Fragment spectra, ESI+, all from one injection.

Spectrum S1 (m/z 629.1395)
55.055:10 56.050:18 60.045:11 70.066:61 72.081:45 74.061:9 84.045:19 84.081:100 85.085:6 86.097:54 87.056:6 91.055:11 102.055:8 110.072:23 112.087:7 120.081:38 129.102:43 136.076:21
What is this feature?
Small ions: 120.081 C8H10N+, 112.087 C5H10N3+, 110.072 C5H8N3+, 102.055 C4H8NO2+, 91.055 C7H7+, 87.056 C3H7N2O+, 86.097 C5H12N+, 84.081 C5H10N+, 84.045 C4H6NO+, 74.061 C3H8NO+, 72.081 C4H10N+, 70.066 C4H8N+, 60.045 C2H6NO+, 56.050 C3H6N+, 55.055 C4H7+. It comes off at 2.5 min.

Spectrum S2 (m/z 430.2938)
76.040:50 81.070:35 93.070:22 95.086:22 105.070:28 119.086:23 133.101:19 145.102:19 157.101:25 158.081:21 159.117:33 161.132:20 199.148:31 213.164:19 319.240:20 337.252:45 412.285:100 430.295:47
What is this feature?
[M+H-2H2O]+ of C26H43NO6, probably glycocholic acid, CC(CCC(=O)NCC(=O)O)C1CCC2C3C(O)CC4CC(O)CCC4(C)C3CC(O)C12C. Likely class: Steroids and steroid derivatives. It comes off at 2.5 min.
Peak assignments: 430.295 C26H40NO4+ (precursor); 412.285 C26H38NO3+ (H2O lost); 213.164 C16H21+; 199.148 C15H19+; 161.132 C12H17+; 159.117 C12H15+; 158.081 C7H12NO3+ from *C(C)CCC(=O)NCC(=O)O; 157.101 C12H13+; 145.102 C11H13+; 133.101 C10H13+; 119.086 C9H11+; 105.070 C8H9+; 95.086 C7H11+; 93.070 C7H9+; 81.070 C6H9+; 76.040 C2H6NO2+
Possible structures for C26H43NO6 [M+H-2H2O]+ (probability): glycocholic acid, CC(CCC(=O)NCC(=O)O)C1CCC2C3C(O)CC4CC(O)CCC4(C)C3CC(O)C12C, p=83%; other, p=17%

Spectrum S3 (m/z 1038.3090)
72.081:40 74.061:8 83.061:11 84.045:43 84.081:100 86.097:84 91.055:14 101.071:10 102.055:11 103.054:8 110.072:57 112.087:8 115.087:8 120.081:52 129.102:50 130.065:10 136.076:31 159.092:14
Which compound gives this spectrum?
Small ions: 159.092 C10H11N2+, 130.065 C9H8N+, 120.081 C8H10N+, 115.087 C5H11N2O+, 112.087 C5H10N3+, 110.072 C5H8N3+, 103.054 C8H7+, 102.055 C4H8NO2+, 101.071 C4H9N2O+, 91.055 C7H7+, 86.097 C5H12N+, 84.081 C5H10N+, 84.045 C4H6NO+, 83.061 C4H7N2+, 74.061 C3H8NO+, 72.081 C4H10N+. It comes off at 2.5 min.

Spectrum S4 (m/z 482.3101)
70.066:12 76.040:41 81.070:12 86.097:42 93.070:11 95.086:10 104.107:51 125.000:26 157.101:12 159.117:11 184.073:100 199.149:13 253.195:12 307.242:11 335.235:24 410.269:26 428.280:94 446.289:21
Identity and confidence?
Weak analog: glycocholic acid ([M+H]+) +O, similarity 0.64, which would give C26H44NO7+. Tentative formulas, best first: C26H44NO7+ (score 0.76, explains 90%). Assuming C26H44NO7+: peaks explained: 446.289 C26H40NO5+, 428.280 C26H38NO4+, 410.269 C26H36NO3+, 307.242 C23H31+, 253.195 C19H25+, 199.149 C15H19+, 159.117 C12H15+, 157.101 C12H13+, 104.107 C5H14NO+, 95.086 C7H11+, 93.070 C7H9+, 86.097 C5H12N+, 81.070 C6H9+, 76.040 C2H6NO2+, 70.066 C4H8N+. Mass differences fit 3 H2O to 428.280. It comes off at 2.5 min.

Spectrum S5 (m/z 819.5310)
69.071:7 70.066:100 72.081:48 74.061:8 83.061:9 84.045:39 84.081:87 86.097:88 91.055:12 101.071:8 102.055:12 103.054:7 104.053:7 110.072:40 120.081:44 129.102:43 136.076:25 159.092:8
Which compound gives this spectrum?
Small ions: 159.092 C10H11N2+, 120.081 C8H10N+, 110.072 C5H8N3+, 103.054 C8H7+, 102.055 C4H8NO2+, 101.071 C4H9N2O+, 91.055 C7H7+, 86.097 C5H12N+, 84.081 C5H10N+, 84.045 C4H6NO+, 83.061 C4H7N2+, 74.061 C3H8NO+, 72.081 C4H10N+, 70.066 C4H8N+, 69.071 C5H9+. It comes off at 2.5 min.

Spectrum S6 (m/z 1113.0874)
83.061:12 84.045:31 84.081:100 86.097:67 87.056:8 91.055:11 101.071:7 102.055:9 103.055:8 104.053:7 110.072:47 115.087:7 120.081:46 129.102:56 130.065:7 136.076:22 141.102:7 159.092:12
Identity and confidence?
Small ions: 159.092 C10H11N2+, 130.065 C9H8N+, 120.081 C8H10N+, 115.087 C5H11N2O+, 110.072 C5H8N3+, 103.055 C8H7+, 102.055 C4H8NO2+, 101.071 C4H9N2O+, 91.055 C7H7+, 87.056 C3H7N2O+, 86.097 C5H12N+, 84.081 C5H10N+, 84.045 C4H6NO+, 83.061 C4H7N2+. It comes off at 2.5 min.

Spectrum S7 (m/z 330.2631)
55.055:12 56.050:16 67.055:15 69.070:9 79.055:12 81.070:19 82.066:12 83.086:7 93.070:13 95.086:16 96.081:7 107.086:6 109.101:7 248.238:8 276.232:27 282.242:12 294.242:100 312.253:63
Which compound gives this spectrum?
A weak lead: SPB 18:2;O4, C18H35NO4, [M+H]+. It comes off at 2.5 min.
Peak assignments: 312.253 C18H34NO3+ (H2O lost); 294.242 C18H32NO2+ (2 H2O lost); 282.242 C17H32NO2+ (CH4O2 lost); 276.232 C18H30NO+ (3 H2O lost); 248.238 C17H30N+ (CH6O4 lost); 109.101 C8H13+; 107.086 C8H11+; 96.081 C6H10N+; 95.086 C7H11+; 93.070 C7H9+; 83.086 C6H11+; 82.066 C5H8N+; 81.070 C6H9+; 79.055 C6H7+; 69.070 C5H9+; 67.055 C5H7+; 56.050 C3H6N+; 55.055 C4H7+

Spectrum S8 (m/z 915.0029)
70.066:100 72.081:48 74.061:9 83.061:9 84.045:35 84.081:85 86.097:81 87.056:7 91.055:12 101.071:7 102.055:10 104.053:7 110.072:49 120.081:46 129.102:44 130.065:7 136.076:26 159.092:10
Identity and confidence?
Small ions: 159.092 C10H11N2+, 130.065 C9H8N+, 120.081 C8H10N+, 110.072 C5H8N3+, 102.055 C4H8NO2+, 101.071 C4H9N2O+, 91.055 C7H7+, 87.056 C3H7N2O+, 86.097 C5H12N+, 84.081 C5H10N+, 84.045 C4H6NO+, 83.061 C4H7N2+, 74.061 C3H8NO+, 72.081 C4H10N+, 70.066 C4H8N+. It comes off at 2.5 min.

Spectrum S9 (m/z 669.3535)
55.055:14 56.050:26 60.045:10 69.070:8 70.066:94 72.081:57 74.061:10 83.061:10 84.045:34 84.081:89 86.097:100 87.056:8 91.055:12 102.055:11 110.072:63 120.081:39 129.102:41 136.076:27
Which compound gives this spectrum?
Small ions: 120.081 C8H10N+, 110.072 C5H8N3+, 102.055 C4H8NO2+, 91.055 C7H7+, 87.056 C3H7N2O+, 86.097 C5H12N+, 84.081 C5H10N+, 84.045 C4H6NO+, 83.061 C4H7N2+, 74.061 C3H8NO+, 72.081 C4H10N+, 70.066 C4H8N+, 69.070 C5H9+, 60.045 C2H6NO+, 56.050 C3H6N+, 55.055 C4H7+. It comes off at 2.6 min.

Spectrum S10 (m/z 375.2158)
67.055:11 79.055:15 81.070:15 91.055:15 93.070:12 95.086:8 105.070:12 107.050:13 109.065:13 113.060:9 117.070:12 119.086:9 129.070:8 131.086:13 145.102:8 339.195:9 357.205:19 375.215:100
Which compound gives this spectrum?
Mass differences fit 2 H2O to 339.195. Small ions: 145.102 C11H13+, 131.086 C10H11+, 129.070 C10H9+, 119.086 C9H11+, 117.070 C9H9+, 107.050 C7H7O+, 105.070 C8H9+, 95.086 C7H11+, 93.070 C7H9+, 91.055 C7H7+, 81.070 C6H9+, 79.055 C6H7+, 67.055 C5H7+. It comes off at 2.6 min.

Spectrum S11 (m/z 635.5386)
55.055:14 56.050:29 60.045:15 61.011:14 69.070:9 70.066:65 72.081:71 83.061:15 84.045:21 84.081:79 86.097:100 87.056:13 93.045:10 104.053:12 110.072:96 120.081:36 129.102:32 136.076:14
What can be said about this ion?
Small ions: 120.081 C8H10N+, 110.072 C5H8N3+, 93.045 C5H5N2+, 87.056 C3H7N2O+, 86.097 C5H12N+, 84.081 C5H10N+, 84.045 C4H6NO+, 83.061 C4H7N2+, 72.081 C4H10N+, 70.066 C4H8N+, 69.070 C5H9+, 60.045 C2H6NO+, 56.050 C3H6N+, 55.055 C4H7+. It comes off at 2.6 min.

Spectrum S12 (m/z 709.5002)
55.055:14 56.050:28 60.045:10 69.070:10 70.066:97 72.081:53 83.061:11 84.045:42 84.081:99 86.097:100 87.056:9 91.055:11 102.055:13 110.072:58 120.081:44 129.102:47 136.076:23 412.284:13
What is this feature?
Small ions: 120.081 C8H10N+, 110.072 C5H8N3+, 102.055 C4H8NO2+, 91.055 C7H7+, 87.056 C3H7N2O+, 86.097 C5H12N+, 84.081 C5H10N+, 84.045 C4H6NO+, 83.061 C4H7N2+, 72.081 C4H10N+, 70.066 C4H8N+, 69.070 C5H9+, 60.045 C2H6NO+, 56.050 C3H6N+, 55.055 C4H7+. It comes off at 2.6 min.

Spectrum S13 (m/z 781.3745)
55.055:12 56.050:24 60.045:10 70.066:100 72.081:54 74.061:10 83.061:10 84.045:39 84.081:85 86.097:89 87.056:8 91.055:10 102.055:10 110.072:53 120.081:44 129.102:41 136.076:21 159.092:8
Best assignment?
Small ions: 159.092 C10H11N2+, 120.081 C8H10N+, 110.072 C5H8N3+, 102.055 C4H8NO2+, 91.055 C7H7+, 87.056 C3H7N2O+, 86.097 C5H12N+, 84.081 C5H10N+, 84.045 C4H6NO+, 83.061 C4H7N2+, 74.061 C3H8NO+, 72.081 C4H10N+, 70.066 C4H8N+, 60.045 C2H6NO+, 56.050 C3H6N+, 55.055 C4H7+. It comes off at 2.6 min.

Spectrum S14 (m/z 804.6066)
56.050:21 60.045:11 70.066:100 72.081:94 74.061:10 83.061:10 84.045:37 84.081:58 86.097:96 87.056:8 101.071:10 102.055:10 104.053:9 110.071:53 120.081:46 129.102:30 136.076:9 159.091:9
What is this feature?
Small ions: 159.091 C10H11N2+, 120.081 C8H10N+, 110.071 C5H8N3+, 102.055 C4H8NO2+, 101.071 C4H9N2O+, 87.056 C3H7N2O+, 86.097 C5H12N+, 84.081 C5H10N+, 84.045 C4H6NO+, 83.061 C4H7N2+, 74.061 C3H8NO+, 72.081 C4H10N+, 70.066 C4H8N+, 60.045 C2H6NO+, 56.050 C3H6N+. It comes off at 2.6 min.

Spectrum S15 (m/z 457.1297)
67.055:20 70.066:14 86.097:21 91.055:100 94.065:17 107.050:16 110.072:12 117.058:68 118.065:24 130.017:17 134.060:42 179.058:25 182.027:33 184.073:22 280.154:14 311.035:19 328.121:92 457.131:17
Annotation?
Small ions: 118.065 C8H8N+, 107.050 C7H7O+, 94.065 C6H8N+, 91.055 C7H7+, 86.097 C5H12N+, 70.066 C4H8N+, 67.055 C5H7+. It comes off at 2.8 min.

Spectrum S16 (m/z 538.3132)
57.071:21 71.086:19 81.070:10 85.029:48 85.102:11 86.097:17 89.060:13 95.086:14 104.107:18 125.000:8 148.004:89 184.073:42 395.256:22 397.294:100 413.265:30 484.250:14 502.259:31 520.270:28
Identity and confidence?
Best ion formula, uncertain: C25H49NO9P+. It comes off at 3.0 min.
Peak assignments: 413.265 C19H42O7P+ (C6H7NO2 lost); 397.294 C23H41O5+ (C2H8NO4P lost); 395.256 C19H40O6P+ (C6H9NO3 lost); 184.073 C5H15NO4P+; 125.000 C2H6O4P+; 104.107 C5H14NO+; 95.086 C7H11+; 89.060 C4H9O2+; 86.097 C5H12N+; 85.102 C6H13+; 85.029 C4H5O2+; 81.070 C6H9+; 71.086 C5H11+; 57.071 C4H9+

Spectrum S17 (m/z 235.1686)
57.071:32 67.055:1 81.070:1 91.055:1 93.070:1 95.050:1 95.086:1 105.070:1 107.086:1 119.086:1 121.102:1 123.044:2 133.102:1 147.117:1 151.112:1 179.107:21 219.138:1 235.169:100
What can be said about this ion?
[M+H]+ of C15H22O2, probably 3,5-Ditert-butyl-4-hydroxybenzaldehyde, CC(C)(C)c1cc(C=O)cc(C(C)(C)C)c1O. It comes off at 3.0 min.
Peak assignments: 235.169 C15H23O2+ (precursor); 179.107 C11H15O2+ from *c1cc(C=O)cc(C(C)(C)C)c1O; 123.044 C7H7O2+ (C8H16 lost); 57.071 C4H9+ from *C(C)(C)C
Possible structures for C15H22O2 [M+H]+ (probability): 3,5-Ditert-butyl-4-hydroxybenzaldehyde, CC(C)(C)c1cc(C=O)cc(C(C)(C)C)c1O, p=87%; 3,5-Di-tert-butylsalicylaldehyde, CC(C)(C)c1cc(C=O)c(O)c(C(C)(C)C)c1, p=6%; other, p=7%

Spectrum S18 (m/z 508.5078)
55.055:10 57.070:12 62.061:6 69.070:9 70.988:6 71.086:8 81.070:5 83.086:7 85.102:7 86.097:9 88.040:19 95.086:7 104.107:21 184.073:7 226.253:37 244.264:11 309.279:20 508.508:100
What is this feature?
Best ion formula, uncertain: C33H66NO2+. It comes off at 3.6 min.
Peak assignments: 508.508 C33H66NO2+ (precursor); 309.279 C20H37O2+ (C13H29N lost); 244.264 C15H34NO+; 226.253 C15H32N+; 104.107 C5H14NO+; 95.086 C7H11+; 88.040 C3H6NO2+; 86.097 C5H12N+; 85.102 C6H13+; 83.086 C6H11+; 81.070 C6H9+; 71.086 C5H11+; 69.070 C5H9+; 62.061 C2H8NO+; 57.070 C4H9+; 55.055 C4H7+

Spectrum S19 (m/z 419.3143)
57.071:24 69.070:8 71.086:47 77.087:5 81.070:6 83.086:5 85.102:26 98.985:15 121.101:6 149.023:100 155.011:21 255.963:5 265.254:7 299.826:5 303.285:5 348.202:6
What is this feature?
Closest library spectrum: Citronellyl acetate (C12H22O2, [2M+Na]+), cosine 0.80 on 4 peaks; too weak to name it. Tentative formulas, best first: C26H43O4+ (score 0.80, explains 67%). Assuming C26H43O4+: main product ions: 265.254 C18H33O+, 149.023 C8H5O3+, 121.101 C9H13+, 85.102 C6H13+, 83.086 C6H11+, 81.070 C6H9+, 71.086 C5H11+, 69.070 C5H9+, 57.071 C4H9+. It comes off at 3.8 min.

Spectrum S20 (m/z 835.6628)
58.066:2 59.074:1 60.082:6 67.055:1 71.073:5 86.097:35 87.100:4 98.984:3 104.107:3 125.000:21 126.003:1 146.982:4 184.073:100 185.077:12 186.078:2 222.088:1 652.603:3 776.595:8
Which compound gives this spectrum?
Best ion formula, uncertain: C47H93N2NaO6P+. It comes off at 3.9 min.
Peak assignments: 776.595 C44H84NNaO6P+ (C3H9N lost); 146.982 C2H5NaO4P+; 86.097 C5H12N+; 60.082 C3H10N+

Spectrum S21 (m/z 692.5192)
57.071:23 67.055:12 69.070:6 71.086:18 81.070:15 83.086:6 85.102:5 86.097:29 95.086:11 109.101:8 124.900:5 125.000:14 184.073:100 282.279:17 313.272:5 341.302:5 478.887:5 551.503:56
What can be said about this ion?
Composition C37H75NO8P+; not identified further. Likely class: Glycerophospholipids. A better scan would help confirm this. It comes off at 3.9 min.
Peak assignments: 551.503 C35H67O4+ (C2H8NO4P lost); 282.279 C18H36NO+; 184.073 C5H15NO4P+; 125.000 C2H6O4P+; 109.101 C8H13+; 95.086 C7H11+; 86.097 C5H12N+; 85.102 C6H13+; 83.086 C6H11+; 81.070 C6H9+; 71.086 C5H11+; 69.070 C5H9+; 67.055 C5H7+; 57.071 C4H9+

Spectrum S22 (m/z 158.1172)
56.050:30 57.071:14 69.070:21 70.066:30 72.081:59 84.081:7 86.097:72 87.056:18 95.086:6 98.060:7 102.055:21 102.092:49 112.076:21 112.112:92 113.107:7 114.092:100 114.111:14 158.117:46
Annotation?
Likely formula C8H15NO2 ([M+H]+, ion C8H16NO2+). It comes off at 4.2 min.
Peak assignments: 158.117 C8H16NO2+ (precursor); 114.092 C6H12NO+ (C2H4O lost); 112.112 C7H14N+ (CH2O2 lost); 112.076 C6H10NO+ (C2H6O lost); 102.092 C5H12NO+ (C3H4O lost); 102.055 C4H8NO2+ (C4H8 lost); 98.060 C5H8NO+ (C3H8O lost); 95.086 C7H11+ (CH5NO2 lost); 86.097 C5H12N+ (C3H4O2 lost); 84.081 C5H10N+ (C3H6O2 lost); 72.081 C4H10N+ (C4H6O2 lost); 70.066 C4H8N+ (C4H8O2 lost); 69.070 C5H9+ (C3H7NO2 lost); 57.071 C4H9+ (C4H7NO2 lost); 56.050 C3H6N+ (C5H10O2 lost)

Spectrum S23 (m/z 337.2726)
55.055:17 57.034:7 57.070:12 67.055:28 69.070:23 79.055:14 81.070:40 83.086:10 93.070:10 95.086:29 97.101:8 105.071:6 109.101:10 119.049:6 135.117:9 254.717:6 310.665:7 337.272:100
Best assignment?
Tentative formulas, best first: C21H37O3+ (score 0.89, explains 86%). Assuming C21H37O3+: peaks explained: 135.117 C10H15+, 119.049 C8H7O+, 109.101 C8H13+, 105.071 C8H9+, 97.101 C7H13+, 95.086 C7H11+, 93.070 C7H9+, 83.086 C6H11+, 81.070 C6H9+, 79.055 C6H7+, 69.070 C5H9+, 67.055 C5H7+, 57.070 C4H9+, 57.034 C3H5O+, 55.055 C4H7+. It comes off at 4.5 min.

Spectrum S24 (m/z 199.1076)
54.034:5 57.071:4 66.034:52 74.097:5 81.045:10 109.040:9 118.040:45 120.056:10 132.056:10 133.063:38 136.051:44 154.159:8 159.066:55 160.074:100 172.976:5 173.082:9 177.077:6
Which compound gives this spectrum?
Small ions: 120.056 C6H6N3+, 109.040 C5H5N2O+, 81.045 C4H5N2+, 66.034 C4H4N+. It comes off at 4.5 min.

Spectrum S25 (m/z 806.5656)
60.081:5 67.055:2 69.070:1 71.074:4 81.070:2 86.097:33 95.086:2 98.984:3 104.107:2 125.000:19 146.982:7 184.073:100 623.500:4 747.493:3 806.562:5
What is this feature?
Probably PC 38:6, C46H80NO8P, as [M+H]+. It comes off at 4.6 min.
Peak assignments: 184.073 C5H15NO4P+; 125.000 C2H6O4P+; 86.097 C5H12N+; 60.081 C3H10N+

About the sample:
Species: Golden Syrian hamster
Acquired on: Q Exactive Plus
Study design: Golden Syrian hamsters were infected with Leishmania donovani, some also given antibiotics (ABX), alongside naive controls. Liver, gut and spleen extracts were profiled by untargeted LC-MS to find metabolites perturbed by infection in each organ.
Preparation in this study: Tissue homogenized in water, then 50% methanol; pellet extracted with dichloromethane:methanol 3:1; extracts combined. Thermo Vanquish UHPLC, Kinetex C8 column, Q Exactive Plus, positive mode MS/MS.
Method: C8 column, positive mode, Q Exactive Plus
Material: liver
Treatment: antibiotics
Health: infected with Leishmania donovani
Study: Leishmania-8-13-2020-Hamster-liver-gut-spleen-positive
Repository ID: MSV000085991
